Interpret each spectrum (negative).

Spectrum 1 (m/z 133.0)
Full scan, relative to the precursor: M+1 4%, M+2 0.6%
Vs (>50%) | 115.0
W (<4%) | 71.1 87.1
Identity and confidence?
Ion formula probably C4H5O5-. Observed at 479 s. Energy setting: 35.

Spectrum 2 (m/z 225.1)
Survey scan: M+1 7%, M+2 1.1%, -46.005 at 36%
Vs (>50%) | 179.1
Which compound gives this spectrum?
Ion formula probably C7H13O8-. Another ion of the same compound would help confirm this. Observed at 481 s. Energy setting: 35.

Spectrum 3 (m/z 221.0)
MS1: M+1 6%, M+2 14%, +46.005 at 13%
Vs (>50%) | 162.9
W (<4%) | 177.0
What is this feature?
Ion formula probably C8H5Cl2O3-. The selected precursor is its M+2 isotope peak. Observed at 482 s. Energy setting: 35.

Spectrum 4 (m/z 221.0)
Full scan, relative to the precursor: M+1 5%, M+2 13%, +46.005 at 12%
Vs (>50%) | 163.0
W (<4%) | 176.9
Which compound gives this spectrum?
C8H5Cl2O3-; most likely C8H6Cl2O3 as [M-H]-. No structure assigned. The selected precursor is its M+2 isotope peak. (p = 0.82). Observed at 484 s. Energy setting: 35.

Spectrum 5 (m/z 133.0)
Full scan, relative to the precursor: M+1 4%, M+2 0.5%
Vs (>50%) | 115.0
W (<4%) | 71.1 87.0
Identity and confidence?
Ion formula C4H5O5-; adduct and structure open. This scan alone may not settle the call. Observed at 485 s. Energy setting: 35.

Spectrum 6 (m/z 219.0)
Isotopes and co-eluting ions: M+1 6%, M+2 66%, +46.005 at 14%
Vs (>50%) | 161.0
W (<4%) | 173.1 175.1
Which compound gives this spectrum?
Ion formula C8H5Cl2O3-; adduct and structure open. This scan alone may not settle the call. Observed at 485 s. Energy setting: 35.

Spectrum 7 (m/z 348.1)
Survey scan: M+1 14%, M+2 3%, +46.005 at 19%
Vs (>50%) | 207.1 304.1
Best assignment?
Ion formula probably C16H18N3O4S-. This scan alone may not settle the call. Observed at 485 s. Energy setting: 35.

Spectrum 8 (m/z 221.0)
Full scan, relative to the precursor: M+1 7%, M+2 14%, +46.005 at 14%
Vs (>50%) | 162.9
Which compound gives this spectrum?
Tentatively 2,4-Dichlorophenoxyacetic acid, O=C(O)COc1ccc(Cl)cc1Cl or a related isomer (C8H6Cl2O3, [M-H]-). Class: Benzene and substituted derivatives. The selected precursor is its M+2 isotope peak. (p = 0.58). Observed at 486 s. Energy setting: 35.

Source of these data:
Listed for the study as a whole: Jatropha curcas, blank sample
Acquired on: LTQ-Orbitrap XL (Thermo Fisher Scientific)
This injection: tissue: fruit; dev stage: stage 1 (female flower-buds); isolate: KDRI2022_SE15_JC0001
Title: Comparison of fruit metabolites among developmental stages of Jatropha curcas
